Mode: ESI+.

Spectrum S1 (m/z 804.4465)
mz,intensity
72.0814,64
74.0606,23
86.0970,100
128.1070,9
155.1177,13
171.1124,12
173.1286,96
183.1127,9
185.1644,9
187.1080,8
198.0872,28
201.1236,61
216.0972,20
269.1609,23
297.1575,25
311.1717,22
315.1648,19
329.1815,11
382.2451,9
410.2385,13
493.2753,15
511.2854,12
By mass alone: 173.1286 C8H17N2O2+, 128.1070 C7H14NO+, 86.0970 C5H12N+, 74.0606 C3H8NO+. Often a marker: 86.0970 (leucine or isoleucine immonium); isomers are possible. Retention 4.0 min.

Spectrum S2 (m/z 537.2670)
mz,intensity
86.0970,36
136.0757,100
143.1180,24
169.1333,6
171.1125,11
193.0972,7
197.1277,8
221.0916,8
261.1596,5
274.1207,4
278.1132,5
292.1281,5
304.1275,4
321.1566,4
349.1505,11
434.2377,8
Ion formula probably C24H37N6O8+. Retention 3.7 min.
Peaks: 86.0970 C5H12N+ | 136.0757 C8H10NO+ | 143.1180 C7H15N2O+ | 169.1333 C9H17N2O+ | 171.1125 C8H15N2O2+ | 193.0972 C10H13N2O2+ | 261.1596 C15H21N2O2+ | 321.1566 C15H21N4O4+

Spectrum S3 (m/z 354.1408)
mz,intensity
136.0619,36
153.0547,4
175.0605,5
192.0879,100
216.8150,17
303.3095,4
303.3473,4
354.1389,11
Losses from the precursor: C6H10O5 to 192.0879. Tentative formulas, best first: C14H20N5O6+ 0.79. The first would be C14H19N5O6 as [M+H]+. Assuming C14H20N5O6+: peaks explained: 175.0605 C7H11O5+, 153.0547 C8H9O3+, 136.0619 C5H6N5+. Retention 4.2 min.

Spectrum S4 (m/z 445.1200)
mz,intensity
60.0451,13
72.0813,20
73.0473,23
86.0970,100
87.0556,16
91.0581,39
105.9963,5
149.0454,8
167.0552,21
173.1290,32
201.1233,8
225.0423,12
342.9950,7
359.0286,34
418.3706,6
By mass alone: 173.1290 C8H17N2O2+, 87.0556 C3H7N2O+, 86.0970 C5H12N+, 72.0813 C4H10N+. Often a marker: 86.0970 (leucine or isoleucine immonium); isomers are possible. Retention 3.7 min.

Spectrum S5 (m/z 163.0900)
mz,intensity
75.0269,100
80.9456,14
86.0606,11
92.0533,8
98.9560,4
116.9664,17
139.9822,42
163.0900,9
Tentatively 3-amino-N-(2-methylsulfanylethyl)propanamide, CSCCNC(=O)CCN (C6H14N2OS, [M+H]+). Class: Carboxylic acids and derivatives. Retention 3.9 min.
Ranked candidates for C6H14N2OS [M+H]+: 3-amino-N-(2-methylsulfanylethyl)propanamide, CSCCNC(=O)CCN (0.70) | something else (0.30)
Peaks: 75.0269 C3H7S+ loss of C3H8N2O | 86.0606 C4H8NO+ loss of C2H7NS | 92.0533 C3H10NS+ loss of C3H5NO | 163.0900 precursor

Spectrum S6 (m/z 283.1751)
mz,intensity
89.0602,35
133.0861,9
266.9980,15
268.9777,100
Ion formula probably C12H27O7+. This ion alone may not settle the call. Some main peaks are unassigned, so the spectrum may be mixed. Retention 3.0 min.

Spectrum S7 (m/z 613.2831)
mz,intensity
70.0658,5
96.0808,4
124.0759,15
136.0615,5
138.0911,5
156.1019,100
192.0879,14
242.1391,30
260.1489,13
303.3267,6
By mass alone: 156.1019 C8H14NO2+, 124.0759 C7H10NO+. Retention 4.2 min.

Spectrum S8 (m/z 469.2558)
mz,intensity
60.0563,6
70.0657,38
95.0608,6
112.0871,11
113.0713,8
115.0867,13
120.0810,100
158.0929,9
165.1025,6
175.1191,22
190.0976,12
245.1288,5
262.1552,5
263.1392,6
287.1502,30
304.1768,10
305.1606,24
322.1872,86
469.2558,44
[M+H]+ of C24H32N6O4; a weak lead is Phe-Arg-Phe, NC(N)=NCCCC(NC(=O)C(N)Cc1ccccc1)C(=O)NC(Cc1ccccc1)C(=O)O or something close to it. Class: Polypeptides. Retention 4.2 min.
Ranked candidates for C24H32N6O4 [M+H]+: Phe-Arg-Phe, NC(N)=NCCCC(NC(=O)C(N)Cc1ccccc1)C(=O)NC(Cc1ccccc1)C(=O)O (0.53) | something else (0.47)
Peaks: 70.0657 C4H8N+ | 95.0608 C5H7N2+ | 112.0871 C5H10N3+ | 113.0713 C5H9N2O+ | 115.0867 C5H11N2O+ | 120.0810 C8H10N+ | 158.0929 C6H12N3O2+ | 165.1025 C9H13N2O+ | 175.1191 C6H15N4O2+ | 190.0976 C10H12N3O+ | 245.1288 C14H17N2O2+ | 262.1552 C14H20N3O2+ | 263.1392 C14H19N2O3+ | 287.1502 C15H19N4O2+ loss of C9H14N2O2 | 304.1768 C15H22N5O2+ loss of C9H11NO2 | 322.1872 C15H24N5O3+ loss of C9H9NO | 469.2558 precursor

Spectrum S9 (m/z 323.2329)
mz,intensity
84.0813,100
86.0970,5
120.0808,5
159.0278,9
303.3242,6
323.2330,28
C18H31N2O3+; most likely C18H30N2O3 as [M+H]+. No structure assigned. Retention 3.1 min.
Peaks: 84.0813 C5H10N+ | 86.0970 C5H12N+ | 120.0808 C8H10N+ | 323.2330 precursor

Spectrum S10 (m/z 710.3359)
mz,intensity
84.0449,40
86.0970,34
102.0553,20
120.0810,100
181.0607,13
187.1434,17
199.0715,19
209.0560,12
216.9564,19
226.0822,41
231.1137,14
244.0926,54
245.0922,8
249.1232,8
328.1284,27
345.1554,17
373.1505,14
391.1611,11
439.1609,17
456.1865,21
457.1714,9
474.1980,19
By mass alone: 120.0810 C8H10N+, 102.0553 C4H8NO2+, 86.0970 C5H12N+, 84.0449 C4H6NO+. Often a marker: 120.0810 (phenylalanine immonium), 86.0970 (leucine or isoleucine immonium), 84.0449 (glutamate or glutamine fragment); isomers are possible. Retention 4.4 min.

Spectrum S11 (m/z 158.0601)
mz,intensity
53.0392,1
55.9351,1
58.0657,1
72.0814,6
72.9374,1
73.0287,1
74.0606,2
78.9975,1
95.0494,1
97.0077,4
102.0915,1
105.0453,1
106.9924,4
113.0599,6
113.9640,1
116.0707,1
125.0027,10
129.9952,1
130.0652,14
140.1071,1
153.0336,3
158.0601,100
Ion formula probably C10H8NO+. This spectrum alone may not be enough to confirm it. Retention 3.0 min.

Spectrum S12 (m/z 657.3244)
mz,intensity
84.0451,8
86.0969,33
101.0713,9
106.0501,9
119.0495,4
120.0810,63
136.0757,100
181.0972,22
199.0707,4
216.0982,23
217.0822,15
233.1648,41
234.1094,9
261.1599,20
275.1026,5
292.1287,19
Ion formula probably C32H45N6O9+. Retention 4.4 min.
Ranked candidates for C32H44N6O9 [M+H]+: CC(C)CC(NC(=O)C(Cc1ccccc1)NC(=O)CNC(=O)C(C)NC(=O)C(N)Cc1ccc(O)cc1)C(=O)NC(CO)C(=O)O (0.30) | something else (0.70)
Peaks: 84.0451 C4H6NO+ | 86.0969 C5H12N+ | 101.0713 C4H9N2O+ | 106.0501 C3H8NO3+ | 119.0495 C8H7O+ | 120.0810 C8H10N+ | 136.0757 C8H10NO+ | 181.0972 C9H13N2O2+ | 216.0982 C8H14N3O4+ | 217.0822 C8H13N2O5+ | 233.1648 C14H21N2O+ | 234.1094 C8H16N3O5+ | 261.1599 C15H21N2O2+ | 275.1026 C14H15N2O4+ | 292.1287 C12H16N6O3+•

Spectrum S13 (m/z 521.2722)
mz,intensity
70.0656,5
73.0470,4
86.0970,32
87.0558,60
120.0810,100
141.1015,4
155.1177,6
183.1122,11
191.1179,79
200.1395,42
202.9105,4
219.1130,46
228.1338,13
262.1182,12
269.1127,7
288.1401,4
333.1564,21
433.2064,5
By mass alone: 120.0810 C8H10N+, 87.0558 C3H7N2O+, 86.0970 C5H12N+, 70.0656 C4H8N+. Often a marker: 120.0810 (phenylalanine immonium), 86.0970 (leucine or isoleucine immonium); isomers are possible. Tentative formulas, best first: C24H37N6O7+ 0.09. Retention 4.5 min.

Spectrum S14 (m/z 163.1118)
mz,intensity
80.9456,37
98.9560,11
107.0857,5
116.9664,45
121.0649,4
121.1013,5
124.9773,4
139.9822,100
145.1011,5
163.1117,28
Ion formula probably C11H15O+. Some main peaks are unassigned, so the spectrum may be mixed. Retention 4.2 min.

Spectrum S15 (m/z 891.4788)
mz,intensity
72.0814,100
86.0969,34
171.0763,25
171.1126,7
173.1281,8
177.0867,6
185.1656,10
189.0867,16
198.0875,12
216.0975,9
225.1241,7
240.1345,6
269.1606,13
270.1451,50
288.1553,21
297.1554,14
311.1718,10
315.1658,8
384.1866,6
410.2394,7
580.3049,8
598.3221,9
By mass alone: 86.0969 C5H12N+, 72.0814 C4H10N+. Often a marker: 86.0969 (leucine or isoleucine immonium); isomers are possible. Retention 4.1 min.

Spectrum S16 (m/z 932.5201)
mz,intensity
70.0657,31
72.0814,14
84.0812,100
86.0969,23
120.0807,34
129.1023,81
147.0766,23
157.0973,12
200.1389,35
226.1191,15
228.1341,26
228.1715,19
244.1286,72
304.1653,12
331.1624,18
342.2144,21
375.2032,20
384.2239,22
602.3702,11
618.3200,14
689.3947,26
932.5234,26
By mass alone: 157.0973 C7H13N2O2+, 147.0766 C5H11N2O3+, 129.1023 C6H13N2O+, 120.0807 C8H10N+, 86.0969 C5H12N+, 84.0812 C5H10N+, 72.0814 C4H10N+, 70.0657 C4H8N+. Often a marker: 120.0807 (phenylalanine immonium), 86.0969 (leucine or isoleucine immonium), 84.0812 (lysine or pipecolate immonium); isomers are possible. Retention 4.3 min.

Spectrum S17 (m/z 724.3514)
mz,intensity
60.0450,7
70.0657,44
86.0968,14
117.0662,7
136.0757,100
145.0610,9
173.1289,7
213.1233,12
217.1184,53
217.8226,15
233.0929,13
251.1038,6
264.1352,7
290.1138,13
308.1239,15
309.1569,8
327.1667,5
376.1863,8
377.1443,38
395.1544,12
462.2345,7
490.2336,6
By mass alone: 173.1289 C8H17N2O2+, 145.0610 C5H9N2O3+, 136.0757 C8H10NO+, 117.0662 C4H9N2O2+, 86.0968 C5H12N+, 70.0657 C4H8N+, 60.0450 C2H6NO+. Often a marker: 136.0757 (tyrosine immonium), 70.0657 (proline immonium); isomers are possible. Retention 4.4 min.

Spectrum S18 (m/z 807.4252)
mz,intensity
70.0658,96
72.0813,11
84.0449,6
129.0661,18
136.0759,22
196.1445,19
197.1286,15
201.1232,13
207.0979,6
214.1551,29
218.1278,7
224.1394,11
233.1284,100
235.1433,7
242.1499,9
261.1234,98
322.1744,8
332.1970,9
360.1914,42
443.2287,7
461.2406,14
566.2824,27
By mass alone: 136.0759 C8H10NO+, 129.0661 C5H9N2O2+, 84.0449 C4H6NO+, 72.0813 C4H10N+, 70.0658 C4H8N+. Often a marker: 136.0759 (tyrosine immonium), 70.0658 (proline immonium); isomers are possible. Retention 4.6 min.

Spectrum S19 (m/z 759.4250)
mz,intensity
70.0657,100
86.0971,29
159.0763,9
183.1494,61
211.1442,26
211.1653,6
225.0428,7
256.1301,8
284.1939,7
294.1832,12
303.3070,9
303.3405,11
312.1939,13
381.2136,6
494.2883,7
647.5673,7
By mass alone: 86.0971 C5H12N+, 70.0657 C4H8N+. Often a marker: 86.0971 (leucine or isoleucine immonium), 70.0657 (proline immonium); isomers are possible. Retention 4.4 min.

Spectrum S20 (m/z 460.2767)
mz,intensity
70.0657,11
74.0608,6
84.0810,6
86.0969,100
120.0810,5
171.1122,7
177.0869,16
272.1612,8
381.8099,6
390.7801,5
Ion formula probably C20H38N5O7+. Retention 3.7 min.
Peaks: 70.0657 C4H8N+ | 74.0608 C3H8NO+ | 84.0810 C5H10N+ | 86.0969 C5H12N+ | 120.0810 C8H10N+ | 177.0869 C6H13N2O4+ | 272.1612 C12H22N3O4+ loss of C8H16N2O3

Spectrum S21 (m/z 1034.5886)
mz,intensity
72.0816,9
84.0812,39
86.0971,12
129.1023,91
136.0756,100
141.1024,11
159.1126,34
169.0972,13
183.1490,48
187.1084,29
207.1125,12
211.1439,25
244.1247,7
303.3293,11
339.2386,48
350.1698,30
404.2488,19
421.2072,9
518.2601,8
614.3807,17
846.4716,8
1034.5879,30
By mass alone: 169.0972 C8H13N2O2+, 141.1024 C7H13N2O+, 136.0756 C8H10NO+, 129.1023 C6H13N2O+, 86.0971 C5H12N+, 84.0812 C5H10N+. Often a marker: 136.0756 (tyrosine immonium), 84.0812 (lysine or pipecolate immonium); isomers are possible. Retention 4.2 min.

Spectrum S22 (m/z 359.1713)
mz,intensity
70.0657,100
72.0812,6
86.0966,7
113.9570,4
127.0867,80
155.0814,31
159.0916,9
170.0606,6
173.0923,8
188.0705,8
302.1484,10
Likely NCC(=O)N1CCCC1C(=O)NC(Cc1c[nH]c2ccccc12)C(=O)O or a close isomer (C18H22N4O4, [M+H]+). Class: Carboxylic acids and derivatives. Retention 3.9 min.
Ranked candidates for C18H22N4O4 [M+H]+: NCC(=O)N1CCCC1C(=O)NC(Cc1c[nH]c2ccccc12)C(=O)O (0.73) | something else (0.27)
Peaks: 70.0657 C4H8N+ | 72.0812 C4H10N+ | 86.0966 C5H12N+ | 127.0867 C6H11N2O+ | 155.0814 C7H11N2O2+ | 159.0916 C10H11N2+ | 170.0606 C11H8NO+ loss of C7H15N3O3 | 173.0923 C7H13N2O3+ loss of C11H10N2O | 188.0705 C11H10NO2+ loss of C7H13N3O2

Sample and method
Species: Synechococcus elongatus PCC 7942
Mass spectrometer: Q Exactive HF
Sample metadata: material: culture supernatant; setting: shaking flask culture; extract: solid phase extraction
Study: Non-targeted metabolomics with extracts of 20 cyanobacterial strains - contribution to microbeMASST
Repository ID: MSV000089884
